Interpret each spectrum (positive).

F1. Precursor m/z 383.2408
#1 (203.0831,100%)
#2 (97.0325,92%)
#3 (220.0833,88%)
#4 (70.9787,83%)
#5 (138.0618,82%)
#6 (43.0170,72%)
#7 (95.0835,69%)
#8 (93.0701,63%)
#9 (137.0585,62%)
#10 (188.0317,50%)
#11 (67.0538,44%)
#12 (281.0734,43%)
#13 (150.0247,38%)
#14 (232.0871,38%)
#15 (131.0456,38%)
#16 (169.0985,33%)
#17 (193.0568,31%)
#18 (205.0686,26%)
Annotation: The ion is C19H36NaO6+. This ion alone may not settle the call. Eluted at 2.1 min.

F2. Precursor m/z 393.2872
#1 (57.0700,100%) C4H9+ (piece *C(C)(C)C)
#2 (302.1867,25%) C19H26O3+•
#3 (209.1286,20%) C11H17N2O2+
#4 (376.2592,20%) C21H34N3O3+ loss of NH3
#5 (292.2020,19%) C16H26N3O2+ (piece *Nc1cc(NC(=O)C(C)(C)C)cc(NC(=O)C(C)(C)C)c1)
#6 (275.1756,17%) C16H23N2O2+ (piece *c1cc(NC(=O)C(C)(C)C)cc(NC(=O)C(C)(C)C)c1)
#7 (218.1288,13%) C12H16N3O+
#8 (293.1859,11%) C16H25N2O3+
#9 (208.1447,7%)
#10 (126.0547,6%) C6H8NO2+
#11 (125.0708,6%) C6H9N2O+
#12 (219.1138,5%)
Annotation: [M+NH4]+ of C21H33N3O3, probably CC(C)(C)C(=O)Nc1cc(NC(=O)C(C)(C)C)cc(NC(=O)C(C)(C)C)c1. Estimated probability 0.71. Eluted at 2.2 min.
Possible structures for C21H33N3O3 [M+NH4]+ (probability): CC(C)(C)C(=O)Nc1cc(NC(=O)C(C)(C)C)cc(NC(=O)C(C)(C)C)c1 (0.71); CC(C)(C)C(=O)Nc1cccc(NC(=O)C(C)(C)C)c1NC(=O)C(C)(C)C (0.04); not listed (0.25)

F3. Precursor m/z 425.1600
#1 (43.0177,100%) C2H3O+
#2 (147.0805,96%) C10H11O+
#3 (43.0536,84%) C3H7+
#4 (143.0848,46%) C11H11+
#5 (146.0724,45%) C10H10O+•
#6 (189.0916,44%)
#7 (161.0954,43%) C11H13O+
#8 (145.0641,41%) C10H9O+
#9 (169.1008,40%) C13H13+
#10 (119.0850,30%) C9H11+
#11 (171.0802,27%) C12H11O+
#12 (129.0715,26%)
#13 (133.1006,25%) C10H13+
#14 (91.0535,24%) C7H7+
#15 (105.0687,21%) C8H9+
#16 (159.0809,20%)
#17 (155.0850,20%) C12H11+
#18 (205.0865,20%)
Annotation: Best ion formula, uncertain: C22H26NaO7+. This scan alone may not settle the call. Estimated probability 0.64. Eluted at 2.3 min.

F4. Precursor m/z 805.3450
#1 (371.1490,100%) C21H23O6+
#2 (311.1282,66%) C19H19O4+
#3 (343.1547,61%) C20H23O5+
#4 (403.1757,31%) C22H27O7+
#5 (283.1329,29%) C18H19O3+
#6 (285.1482,20%) C18H21O3+
#7 (297.1488,18%) C19H21O3+
#8 (315.1587,16%) C19H23O4+
#9 (265.1226,12%) C18H17O2+
#10 (325.1432,10%) C20H21O4+
#11 (269.1164,10%) C17H17O3+
#12 (253.1217,10%) C17H17O2+
#13 (237.1278,9%) C17H17O+
#14 (267.1377,9%) C18H19O2+
#15 (271.1328,8%) C17H19O3+
#16 (239.1436,7%) C17H19O+
#17 (375.1795,7%) C21H27O6+
#18 (225.1269,6%) C16H17O+
Annotation: Best ion formula, uncertain: C44H53O14+. This ion alone may not settle the call. Estimated probability 0.71. Eluted at 2.3 min.

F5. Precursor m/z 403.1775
#1 (343.1544,100%) C20H23O5+ loss of C2H4O2
#2 (283.1331,48%) C18H19O3+
#3 (311.1281,46%) C19H19O4+ loss of C3H8O3
#4 (403.1754,30%) precursor
#5 (371.1493,28%) C21H23O6+ loss of CH4O
#6 (325.1441,26%) C20H21O4+ loss of C2H6O3
#7 (297.1484,21%) C19H21O3+
#8 (265.1223,15%) C18H17O2+
#9 (315.1591,9%) C19H23O4+ loss of C3H4O3
#10 (237.1272,8%) C17H17O+
#11 (239.1433,7%) C17H19O+
#12 (255.1382,7%) C17H19O2+
#13 (269.0808,7%) C16H13O4+
#14 (375.1804,4%)
#15 (313.1441,4%)
#16 (344.1581,4%)
#17 (269.1536,4%)
#18 (285.1487,3%)
Annotation: Best ion formula, uncertain: C22H27O7+. Estimated probability 0.54. Eluted at 2.3 min.
Possible structures for C22H26O7 [M+H]+ (probability): C=C1CC23CC1CCC2C12OC(=O)C(C)(C4OC4C1OC(C)=O)C2C3C(=O)OC (0.20); COC(=O)C1C2C3(CCC(OC(C)=O)C2(C)C(=O)O3)C2CCC3=C(C)C(=O)C12C3 (0.09); C=C1CC23CC1(OC(C)=O)CCC2C12CCC(=O)C(C)(C(=O)O1)C2C3C(=O)OC (0.04); not listed (0.67)

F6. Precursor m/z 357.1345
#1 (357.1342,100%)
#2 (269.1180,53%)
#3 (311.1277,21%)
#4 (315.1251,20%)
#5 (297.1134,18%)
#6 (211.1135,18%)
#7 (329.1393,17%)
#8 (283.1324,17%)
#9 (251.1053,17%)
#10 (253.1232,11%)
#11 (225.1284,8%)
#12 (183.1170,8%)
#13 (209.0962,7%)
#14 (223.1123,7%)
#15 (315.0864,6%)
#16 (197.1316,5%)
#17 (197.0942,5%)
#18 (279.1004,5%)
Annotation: Reads as calcium adduct ion (CaC13H30O6Cl+). Estimated probability 0.71. Eluted at 2.4 min.

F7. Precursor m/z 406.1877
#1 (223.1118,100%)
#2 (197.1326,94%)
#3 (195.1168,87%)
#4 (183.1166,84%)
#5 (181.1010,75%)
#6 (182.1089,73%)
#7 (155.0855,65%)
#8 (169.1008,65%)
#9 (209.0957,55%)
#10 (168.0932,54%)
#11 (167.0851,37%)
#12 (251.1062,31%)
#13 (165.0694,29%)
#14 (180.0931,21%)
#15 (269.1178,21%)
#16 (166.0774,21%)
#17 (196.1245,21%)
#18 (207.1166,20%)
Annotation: Reads as calcium adduct ion (CaC17H34O8+). Estimated probability 0.76. Eluted at 2.4 min.

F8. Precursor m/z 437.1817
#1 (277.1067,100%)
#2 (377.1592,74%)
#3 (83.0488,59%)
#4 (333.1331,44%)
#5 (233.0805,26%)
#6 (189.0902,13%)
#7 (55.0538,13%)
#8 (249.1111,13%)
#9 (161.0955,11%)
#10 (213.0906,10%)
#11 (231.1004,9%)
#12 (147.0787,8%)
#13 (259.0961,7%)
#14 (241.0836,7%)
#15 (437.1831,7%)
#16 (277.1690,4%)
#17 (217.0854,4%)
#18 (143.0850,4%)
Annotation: Losses from the precursor: C2H4O2 to 377.1592. Ranked ion formulas (unconfirmed): C22H29O9+ (89% of fragment height); C23H25N4O5+ (95% of fragment height). The first would be C22H28O9 as [M+H]+. Assuming C22H29O9+: fragment formulas: 377.1592 C20H25O7+, 333.1331 C18H21O6+, 277.1067 C15H17O5+, 259.0961 C15H15O4+, 249.1111 C14H17O4+, 241.0836 C15H13O3+, 233.0805 C13H13O4+, 231.1004 C14H15O3+, 217.0854 C13H13O3+, 213.0906 C14H13O2+, 189.0902 C12H13O2+, 161.0955 C11H13O+, 143.0850 C11H11+, 83.0488 C5H7O+, 55.0538 C4H7+. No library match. Eluted at 2.4 min.

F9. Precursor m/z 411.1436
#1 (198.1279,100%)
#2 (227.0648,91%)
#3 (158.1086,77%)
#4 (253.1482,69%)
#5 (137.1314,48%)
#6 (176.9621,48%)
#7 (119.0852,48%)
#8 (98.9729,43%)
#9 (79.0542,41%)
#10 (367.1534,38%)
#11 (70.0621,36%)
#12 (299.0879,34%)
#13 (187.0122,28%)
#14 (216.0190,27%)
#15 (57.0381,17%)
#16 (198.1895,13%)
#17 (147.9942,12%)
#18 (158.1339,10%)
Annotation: Best ion formula, uncertain: C21H24NaO7+. This scan alone may not settle the call. Some main peaks are unassigned, so the spectrum may be mixed. Eluted at 2.4 min.

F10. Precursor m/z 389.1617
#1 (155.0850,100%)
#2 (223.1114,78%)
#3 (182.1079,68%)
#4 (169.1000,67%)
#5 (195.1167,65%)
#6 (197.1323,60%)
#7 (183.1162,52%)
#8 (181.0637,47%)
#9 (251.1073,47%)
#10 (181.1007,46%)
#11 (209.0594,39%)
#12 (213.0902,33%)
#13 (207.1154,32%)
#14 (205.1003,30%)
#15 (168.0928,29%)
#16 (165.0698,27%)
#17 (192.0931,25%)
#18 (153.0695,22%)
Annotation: Reads as calcium adduct ion (CaC18H27N3O4+). Estimated probability 0.66. Eluted at 2.4 min.

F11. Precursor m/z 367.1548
#1 (43.0173,100%) C2H3O+
#2 (89.0593,63%)
#3 (71.0486,62%) C4H7O+
#4 (137.0591,23%) C8H9O2+
#5 (133.0642,20%) C9H9O+
#6 (105.0702,14%) C8H9+
#7 (43.0530,11%)
#8 (103.0544,10%) C8H7+
#9 (99.0434,10%) C5H7O2+
#10 (147.0432,9%) C9H7O2+
#11 (149.0593,8%) C9H9O2+
#12 (121.0626,8%)
#13 (118.0406,7%)
#14 (107.0497,6%) C7H7O+
#15 (109.0638,6%) C7H9O+
#16 (57.0323,5%) C3H5O+
#17 (91.0526,5%)
#18 (123.0795,5%) C8H11O+
Annotation: Best ion formula, uncertain: C22H23O5+. This scan alone may not settle the call. Estimated probability 0.79. Eluted at 2.5 min.

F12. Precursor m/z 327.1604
#1 (180.0929,100%) C14H12+•
#2 (195.1163,94%) C15H15+
#3 (165.0694,83%) C13H9+
#4 (182.1080,76%) C14H14+•
#5 (197.1321,69%) C15H17+
#6 (223.1110,43%) C16H15O+
#7 (155.0859,32%) C12H11+
#8 (169.1007,27%) C13H13+
#9 (183.1151,24%) C14H15+
#10 (167.0843,22%) C13H11+
#11 (153.0698,22%) C12H9+
#12 (181.1005,21%) C14H13+
#13 (143.0842,18%) C11H11+
#14 (141.0691,16%) C11H9+
#15 (182.0732,15%)
#16 (157.1008,14%) C12H13+
#17 (183.0800,13%) C13H11O+
#18 (166.0768,12%) C13H10+•
Annotation: Best ion formula, uncertain: C20H23O4+. This ion alone may not settle the call. Estimated probability 0.80. Eluted at 2.5 min.

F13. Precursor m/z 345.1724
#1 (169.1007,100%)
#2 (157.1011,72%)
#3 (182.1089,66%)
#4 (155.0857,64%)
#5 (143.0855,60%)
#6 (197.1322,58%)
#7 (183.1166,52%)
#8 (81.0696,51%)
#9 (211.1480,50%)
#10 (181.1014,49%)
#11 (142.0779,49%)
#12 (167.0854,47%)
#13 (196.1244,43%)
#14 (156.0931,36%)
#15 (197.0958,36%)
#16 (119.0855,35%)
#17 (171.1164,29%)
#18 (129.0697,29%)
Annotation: Reads as calcium adduct ion (CaC17H27N3O2+). Estimated probability 0.65. Eluted at 2.5 min.

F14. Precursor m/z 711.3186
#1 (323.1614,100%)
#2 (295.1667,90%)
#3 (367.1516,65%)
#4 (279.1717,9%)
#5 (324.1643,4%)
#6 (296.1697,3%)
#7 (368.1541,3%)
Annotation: Best ion formula, uncertain: C40H48NaO10+. Estimated probability 0.57. Eluted at 2.5 min.

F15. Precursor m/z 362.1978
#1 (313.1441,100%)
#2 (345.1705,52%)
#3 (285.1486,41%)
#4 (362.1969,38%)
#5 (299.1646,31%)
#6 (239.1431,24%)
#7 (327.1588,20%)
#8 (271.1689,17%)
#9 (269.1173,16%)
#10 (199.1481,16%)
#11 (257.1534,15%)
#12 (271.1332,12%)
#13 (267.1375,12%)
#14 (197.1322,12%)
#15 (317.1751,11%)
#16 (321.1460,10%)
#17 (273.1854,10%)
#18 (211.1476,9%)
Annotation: Reads as calcium adduct ion (CaC16H34O6+). Estimated probability 0.81. Eluted at 2.6 min.

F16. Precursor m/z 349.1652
#1 (201.0911,100%) C13H13O2+
#2 (173.0965,49%) C12H13O+
#3 (155.0857,46%) C12H11+
#4 (145.1014,41%) C11H13+
#5 (171.0802,27%) C12H11O+
#6 (172.0880,26%) C12H12O+•
#7 (43.0176,23%) C2H3O+
#8 (144.0935,12%) C11H12+•
#9 (215.1068,9%) C14H15O2+
#10 (131.0848,6%) C10H11+
#11 (190.0990,6%)
#12 (183.0799,6%) C13H11O+
#13 (235.0961,5%) C13H15O4+
#14 (243.1007,4%) C15H15O3+
#15 (71.0491,4%)
#16 (197.0959,4%)
#17 (191.1060,4%)
#18 (202.0938,4%)
Annotation: Best ion formula, uncertain: C19H25O6+. Estimated probability 0.64. Eluted at 2.6 min.

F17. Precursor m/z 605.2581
#1 (189.0906,100%) C12H13O2+
#2 (255.0983,71%)
#3 (231.1010,61%) C14H15O3+
#4 (253.0822,55%)
#5 (203.1063,54%) C13H15O2+
#6 (215.1066,45%) C14H15O2+
#7 (161.0957,45%) C11H13O+
#8 (43.0170,35%) C2H3O+
#9 (143.0858,27%) C11H11+
#10 (160.0872,23%) C11H12O+•
#11 (233.1167,22%) C14H17O3+
#12 (173.0954,22%) C12H13O+
#13 (171.0788,21%) C12H11O+
#14 (277.1063,21%) C15H17O5+
#15 (281.1514,20%) C19H21O2+
#16 (133.1008,20%) C10H13+
#17 (147.0800,19%) C10H11O+
#18 (341.1340,16%)
Annotation: Best ion formula, uncertain: C31H41O12+. This scan alone may not settle the call. Estimated probability 0.69. Eluted at 2.6 min.

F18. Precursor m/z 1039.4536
#1 (371.1467,100%)
#2 (195.0777,45%) C12H12NaO+
#3 (531.2193,29%)
#4 (111.0412,17%) C4H8NaO2+
#5 (471.1978,14%)
#6 (111.0048,13%) C3H4NaO3+
#7 (239.1040,12%) C14H16NaO2+
#8 (283.0938,9%)
#9 (431.1660,8%)
#10 (283.1295,6%) C16H20NaO3+
#11 (173.0953,5%) C12H13O+
#12 (265.0823,5%) C15H14NaO3+
#13 (327.1560,4%)
#14 (372.1481,4%)
#15 (371.2422,3%)
Annotation: Best ion formula, uncertain: C52H72NaO20+. Estimated probability 0.54. Eluted at 2.6 min.
Possible structures for C26H36O10 [2M+Na]+ (probability): Nortrilobolide, CC=C(C)C(=O)OC1CC2C(=C1C)C1OC(=O)C(C)(O)C1(O)C(OC(=O)CCC)CC2(C)OC(C)=O (0.24); not listed (0.76)

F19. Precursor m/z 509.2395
#1 (55.0539,100%) C4H7+
#2 (145.1006,89%) C11H13+
#3 (173.0959,73%) C12H13O+
#4 (83.0489,64%) C5H7O+
#5 (161.0952,33%) C11H13O+
#6 (43.0175,27%) C2H3O+
#7 (215.1057,26%) C14H15O2+
#8 (171.0797,26%) C12H11O+
#9 (57.0691,24%) C4H9+
#10 (105.0698,19%) C8H9+
#11 (187.1112,19%) C13H15O+
#12 (191.1055,17%) C12H15O2+
#13 (43.0535,17%) C3H7+
#14 (125.0590,14%) C7H9O2+
#15 (143.0849,14%) C11H11+
#16 (189.0909,13%) C12H13O2+
#17 (207.1009,12%) C12H15O3+
#18 (147.0799,11%) C10H11O+
Annotation: Tentatively Nortrilobolide, CC=C(C)C(=O)OC1CC2C(=C1C)C1OC(=O)C(C)(O)C1(O)C(OC(=O)CCC)CC2(C)OC(C)=O (C26H36O10, [M+H]+). Estimated probability 0.60. Eluted at 2.6 min.
Possible structures for C26H36O10 [M+H]+ (probability): Nortrilobolide, CC=C(C)C(=O)OC1CC2C(=C1C)C1OC(=O)C(C)(O)C1(O)C(OC(=O)CCC)CC2(C)OC(C)=O (0.60); not listed (0.40)

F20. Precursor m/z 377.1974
#1 (345.1701,100%) C20H25O5+ loss of CH4O
#2 (235.0597,63%) C12H11O5+
#3 (137.1322,50%) C10H17+
#4 (249.0755,49%) C13H13O5+
#5 (377.1956,47%) precursor
#6 (289.1064,39%) C16H17O5+ loss of C5H12O
#7 (175.0387,38%) C10H7O3+
#8 (313.1432,36%) C19H21O4+ loss of C2H8O2
#9 (203.0332,31%) C11H7O4+
#10 (285.1482,25%) C18H21O3+ loss of C3H8O3
#11 (277.1052,18%) C15H17O5+
#12 (317.1745,18%) C19H25O4+ loss of C2H4O2
#13 (217.0484,16%) C12H9O4+
#14 (327.1595,15%) C20H23O4+ loss of CH6O2
#15 (261.0755,14%) C14H13O5+
#16 (299.1631,13%) C19H23O3+ loss of C2H6O3
#17 (263.0901,12%) C14H15O5+
#18 (189.0555,12%)
Annotation: Best ion formula, uncertain: C21H29O6+. This scan alone may not settle the call. Estimated probability 0.69. Eluted at 2.7 min.

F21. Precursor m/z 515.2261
#1 (249.0887,100%)
#2 (111.0415,78%) C4H8NaO2+
#3 (157.1010,74%) C12H13+
#4 (179.0835,45%)
#5 (83.0099,27%) C2H4NaO2+
#6 (355.1508,10%)
#7 (267.0988,10%) C15H16NaO3+
#8 (327.1559,9%) C18H24NaO4+
#9 (142.0777,7%)
#10 (250.0916,5%)
#11 (239.1026,5%) C14H16NaO2+
#12 (129.0674,4%)
#13 (111.0060,4%)
#14 (267.1351,4%)
#15 (245.1156,3%)
Annotation: Best ion formula, uncertain: C26H36NaO9+. This ion alone may not settle the call. Estimated probability 0.71. Eluted at 2.7 min.

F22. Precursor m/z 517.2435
#1 (249.0888,100%)
#2 (111.0415,94%) C4H8NaO2+
#3 (157.1008,60%) C12H13+
#4 (179.0832,56%)
#5 (83.0100,43%) C2H4NaO2+
#6 (327.1564,15%)
#7 (267.0985,14%) C15H16NaO3+
#8 (111.0048,12%) C3H4NaO3+
#9 (355.1515,10%) C19H24NaO5+
#10 (263.2359,6%) C18H31O+
#11 (267.1336,6%) C16H20NaO2+
#12 (245.2261,5%) C18H29+
#13 (337.2728,4%)
#14 (250.0911,4%)
#15 (239.1036,4%)
#16 (111.0940,4%)
#17 (142.0773,3%)
#18 (249.1672,3%)
Annotation: Best ion formula, uncertain: C26H38NaO9+. This ion alone may not settle the call. Estimated probability 0.69. Eluted at 2.7 min.

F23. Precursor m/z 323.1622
#1 (43.0175,100%) C2H3O+
#2 (105.0700,92%) C8H9+
#3 (116.0602,92%)
#4 (115.0544,64%) C9H7+
#5 (145.0744,59%)
#6 (141.0684,49%)
#7 (308.1364,42%) C18H21NaO3+•
#8 (91.1221,42%)
#9 (291.1329,41%) C18H20NaO2+ loss of CH4O
#10 (121.0998,38%) C9H13+
#11 (123.0789,36%)
#12 (81.0701,35%) C6H9+
#13 (91.0522,32%)
#14 (41.0376,32%) C3H5+
#15 (142.0766,31%) C11H10+•
#16 (93.0678,26%)
#17 (144.0899,25%)
#18 (71.0487,23%) C4H7O+
Annotation: C19H24NaO3+; most likely C19H24O3 as [M+Na]+. No structure assigned. Estimated probability 0.71. Eluted at 2.7 min.
Possible structures for C19H24O3 [M+Na]+ (probability): Testolactone, CC12CCC3C(CCC4=CC(=O)C=CC43C)C1CCC(=O)O2 (0.42); adrenosterone, CC12CC(=O)C3C(CCC4=CC(=O)CCC43C)C1CCC2=O (0.15); Prallethrin, C#CCC1=C(C)C(OC(=O)C2C(C=C(C)C)C2(C)C)CC1=O (0.06); not listed (0.37)

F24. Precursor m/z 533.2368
#1 (195.0775,100%) C12H12NaO+
#2 (173.0952,100%) C12H13O+
#3 (127.0052,46%)
#4 (157.1007,44%) C12H13+
#5 (145.1012,40%) C11H13+
#6 (67.0536,36%) C5H7+
#7 (95.0842,29%)
#8 (142.0774,28%) C11H10+•
#9 (174.1018,23%)
#10 (98.9749,22%)
#11 (111.0054,21%) C3H4NaO3+
#12 (155.0836,21%)
#13 (43.0172,21%) C2H3O+
#14 (111.0395,20%)
#15 (83.0089,17%)
#16 (141.0222,17%)
#17 (137.1333,16%)
#18 (107.0852,16%) C8H11+
Annotation: Best ion formula, uncertain: C26H38NaO10+. Estimated probability 0.53. Eluted at 2.7 min.

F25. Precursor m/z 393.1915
#1 (137.1325,100%) C10H17+
#2 (213.0908,60%) C14H13O2+
#3 (161.0956,56%) C11H13O+
#4 (189.0910,52%) C12H13O2+
#5 (71.0853,49%) C5H11+
#6 (215.1069,47%) C14H15O2+
#7 (99.0806,45%) C6H11O+
#8 (43.0536,39%) C3H7+
#9 (277.1062,39%) C15H17O5+
#10 (181.0492,34%) C9H9O4+
#11 (143.0850,33%) C11H11+
#12 (147.0806,30%) C10H11O+
#13 (43.0174,30%) C2H3O+
#14 (251.0914,29%) C13H15O5+
#15 (171.0799,27%) C12H11O+
#16 (81.0698,27%) C6H9+
#17 (231.1018,25%) C14H15O3+
#18 (233.0807,21%) C13H13O4+
Annotation: C21H29O7+; most likely C21H28O7 as [M+H]+. No structure assigned. Estimated probability 0.78. Eluted at 2.8 min.

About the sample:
Organism: Thapsia garganica
Preparation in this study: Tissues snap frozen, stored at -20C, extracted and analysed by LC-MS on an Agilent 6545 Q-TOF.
Title: Thapsia Chemical Defense
MassIVE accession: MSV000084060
